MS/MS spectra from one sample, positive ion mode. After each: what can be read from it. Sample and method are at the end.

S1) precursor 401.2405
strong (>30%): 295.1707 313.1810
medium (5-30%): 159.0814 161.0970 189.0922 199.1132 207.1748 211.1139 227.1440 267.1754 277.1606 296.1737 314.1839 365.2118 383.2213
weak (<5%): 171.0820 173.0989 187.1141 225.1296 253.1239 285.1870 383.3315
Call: Likely calcium adduct ion: CaC18H39N3O2S+. RT 569 s.

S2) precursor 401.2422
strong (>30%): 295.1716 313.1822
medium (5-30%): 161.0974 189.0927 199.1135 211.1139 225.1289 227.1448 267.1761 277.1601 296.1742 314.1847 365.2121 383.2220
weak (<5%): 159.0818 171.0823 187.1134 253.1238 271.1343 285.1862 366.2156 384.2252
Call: Likely calcium adduct ion: CaC18H39N3O2S+. RT 559 s.

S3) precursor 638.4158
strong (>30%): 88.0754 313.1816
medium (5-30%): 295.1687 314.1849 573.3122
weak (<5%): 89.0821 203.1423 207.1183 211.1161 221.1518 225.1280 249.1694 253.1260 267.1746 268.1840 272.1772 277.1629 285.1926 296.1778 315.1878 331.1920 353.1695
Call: Fragments with one fitting formula: 88.0754 C4H10NO+. Ranked ion formulas (unconfirmed): C35H61NO7P+ (95% of fragment height). RT 582 s.

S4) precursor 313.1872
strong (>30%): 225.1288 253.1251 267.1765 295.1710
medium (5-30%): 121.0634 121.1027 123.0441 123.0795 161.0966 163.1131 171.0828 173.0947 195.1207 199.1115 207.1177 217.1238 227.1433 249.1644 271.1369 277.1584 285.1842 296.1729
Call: Fragments with one fitting formula: 121.1027 C9H13+. RT 560 s.

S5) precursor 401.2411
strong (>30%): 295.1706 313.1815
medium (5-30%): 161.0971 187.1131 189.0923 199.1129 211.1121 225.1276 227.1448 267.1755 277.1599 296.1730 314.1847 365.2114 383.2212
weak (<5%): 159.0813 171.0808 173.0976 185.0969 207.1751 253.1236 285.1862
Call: Likely calcium adduct ion: CaC18H39N3O2S+. RT 573 s.

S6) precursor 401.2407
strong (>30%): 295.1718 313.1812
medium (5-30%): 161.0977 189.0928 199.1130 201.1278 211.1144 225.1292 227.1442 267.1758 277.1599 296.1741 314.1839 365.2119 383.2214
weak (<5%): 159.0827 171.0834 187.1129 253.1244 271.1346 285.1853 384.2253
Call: Likely calcium adduct ion: CaC18H39N3O2S+. RT 551 s.

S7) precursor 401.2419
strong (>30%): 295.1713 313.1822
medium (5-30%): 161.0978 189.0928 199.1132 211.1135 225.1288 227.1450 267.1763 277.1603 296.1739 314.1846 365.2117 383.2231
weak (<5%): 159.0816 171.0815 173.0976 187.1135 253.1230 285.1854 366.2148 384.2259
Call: Likely calcium adduct ion: CaC18H39N3O2S+. RT 557 s.

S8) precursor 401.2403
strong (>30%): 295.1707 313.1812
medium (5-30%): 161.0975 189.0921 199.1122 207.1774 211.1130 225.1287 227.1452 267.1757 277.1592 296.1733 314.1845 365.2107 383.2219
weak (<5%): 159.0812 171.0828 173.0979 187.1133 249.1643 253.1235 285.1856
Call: Likely calcium adduct ion: CaC18H39N3O2S+. RT 572 s.

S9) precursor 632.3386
strong (>30%): 295.1694 [C20H23O2+] 317.1513 [C22H21O2+] 377.1724 465.2230 466.2295
medium (5-30%): 119.0834 [C9H11+] 124.0403 251.1017 259.1388 267.1748 [C19H23O+] 277.1607 296.1698 297.1756 313.1814 335.1668 378.1750 379.1909 [C24H27O4+] 405.2031 437.1913 465.2852 [C26H41O7+] 467.2410 [C28H35O6+]
weak (<5%): 121.1027 [C9H13+]
Call: Best ion formula, uncertain: C34H50NO10+. A better scan would help confirm this. RT 569 s.

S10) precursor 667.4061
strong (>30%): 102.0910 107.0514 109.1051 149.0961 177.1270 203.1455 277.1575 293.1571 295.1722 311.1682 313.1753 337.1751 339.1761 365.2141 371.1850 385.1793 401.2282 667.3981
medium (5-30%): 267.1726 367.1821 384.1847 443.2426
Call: Not annotated. RT 563 s.

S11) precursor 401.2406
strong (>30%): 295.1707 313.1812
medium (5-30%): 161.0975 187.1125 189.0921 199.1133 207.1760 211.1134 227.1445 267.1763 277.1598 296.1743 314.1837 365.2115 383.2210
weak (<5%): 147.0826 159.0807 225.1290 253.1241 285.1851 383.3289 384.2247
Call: Likely calcium adduct ion: CaC18H39N3O2S+. RT 571 s.

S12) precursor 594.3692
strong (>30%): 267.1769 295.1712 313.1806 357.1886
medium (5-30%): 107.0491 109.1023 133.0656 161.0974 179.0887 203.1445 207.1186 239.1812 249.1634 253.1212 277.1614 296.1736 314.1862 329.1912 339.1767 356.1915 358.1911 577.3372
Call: Precursor loses NH3 to 577.3372. Fragments with one fitting formula: 109.1023 C8H13+. RT 586 s.

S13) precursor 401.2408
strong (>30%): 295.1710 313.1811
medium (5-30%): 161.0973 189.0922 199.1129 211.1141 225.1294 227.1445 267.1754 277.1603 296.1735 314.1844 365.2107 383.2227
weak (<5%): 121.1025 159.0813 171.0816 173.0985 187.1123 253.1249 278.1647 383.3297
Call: Likely calcium adduct ion: CaC18H39N3O2S+. RT 552 s.

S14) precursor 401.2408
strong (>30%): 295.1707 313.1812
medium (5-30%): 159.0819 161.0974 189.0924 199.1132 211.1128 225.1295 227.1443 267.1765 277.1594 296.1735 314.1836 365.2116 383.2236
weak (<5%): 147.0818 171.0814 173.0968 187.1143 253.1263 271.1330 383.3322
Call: Likely calcium adduct ion: CaC18H39N3O2S+. RT 554 s.

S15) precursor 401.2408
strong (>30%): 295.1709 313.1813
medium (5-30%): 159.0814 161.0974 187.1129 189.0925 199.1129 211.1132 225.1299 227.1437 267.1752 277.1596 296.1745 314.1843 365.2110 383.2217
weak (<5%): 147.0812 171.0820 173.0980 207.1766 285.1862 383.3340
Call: Likely calcium adduct ion: CaC18H39N3O2S+. RT 553 s.

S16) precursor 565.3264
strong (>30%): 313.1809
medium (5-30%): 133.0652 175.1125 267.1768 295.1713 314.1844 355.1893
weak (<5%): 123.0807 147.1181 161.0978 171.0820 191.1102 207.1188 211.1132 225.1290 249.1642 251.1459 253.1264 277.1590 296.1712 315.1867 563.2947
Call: Ranked ion formulas (unconfirmed): C31H50O7P+ (93% of fragment height). RT 555 s.

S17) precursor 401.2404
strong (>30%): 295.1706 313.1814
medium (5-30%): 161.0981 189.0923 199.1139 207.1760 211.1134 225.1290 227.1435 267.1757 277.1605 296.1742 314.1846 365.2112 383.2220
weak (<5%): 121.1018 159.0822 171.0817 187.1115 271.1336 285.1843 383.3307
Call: Likely calcium adduct ion: CaC18H39N3O2S+. RT 570 s.

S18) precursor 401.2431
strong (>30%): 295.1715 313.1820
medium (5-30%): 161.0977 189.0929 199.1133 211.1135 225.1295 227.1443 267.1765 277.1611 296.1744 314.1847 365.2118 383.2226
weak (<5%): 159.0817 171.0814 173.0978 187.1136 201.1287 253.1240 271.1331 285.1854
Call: Likely calcium adduct ion: CaC18H39N3O2S+. RT 564 s.

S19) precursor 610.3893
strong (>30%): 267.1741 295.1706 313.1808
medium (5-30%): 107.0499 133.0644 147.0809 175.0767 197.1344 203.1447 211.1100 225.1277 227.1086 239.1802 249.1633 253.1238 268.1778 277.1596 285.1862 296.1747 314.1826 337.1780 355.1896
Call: Ranked ion formulas (unconfirmed): C33H57NO7P+ (100% of fragment height). RT 578 s.

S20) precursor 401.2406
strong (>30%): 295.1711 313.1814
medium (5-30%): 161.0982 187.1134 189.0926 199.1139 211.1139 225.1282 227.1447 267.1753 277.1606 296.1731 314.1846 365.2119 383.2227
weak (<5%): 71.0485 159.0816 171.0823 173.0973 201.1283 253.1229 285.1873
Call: Likely calcium adduct ion: CaC18H39N3O2S+. RT 555 s.

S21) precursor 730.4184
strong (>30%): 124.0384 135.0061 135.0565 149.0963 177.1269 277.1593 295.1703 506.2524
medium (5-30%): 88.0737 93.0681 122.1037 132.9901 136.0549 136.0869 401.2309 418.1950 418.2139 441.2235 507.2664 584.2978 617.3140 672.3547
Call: Fragments with one fitting formula: 88.0737 C4H10NO+. RT 566 s.

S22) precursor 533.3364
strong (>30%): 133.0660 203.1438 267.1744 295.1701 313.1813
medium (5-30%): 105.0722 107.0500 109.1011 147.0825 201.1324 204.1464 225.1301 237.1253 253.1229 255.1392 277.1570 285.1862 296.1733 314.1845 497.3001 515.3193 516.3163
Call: Ranked ion formulas (unconfirmed): C28H45N4O6+ (90% of fragment height). RT 580 s.

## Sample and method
Source: Euphorbia amygdaloides
Acquired on: Maxis II q-TOF
Preparation in this study: Plant extracts analysed on a Maxis II q-TOF with MS2 acquisition; solvent blanks and pooled QC injections interspersed.
Material: stem
Data set: Various plant parts
Tags: Euphorbia, LC-MS
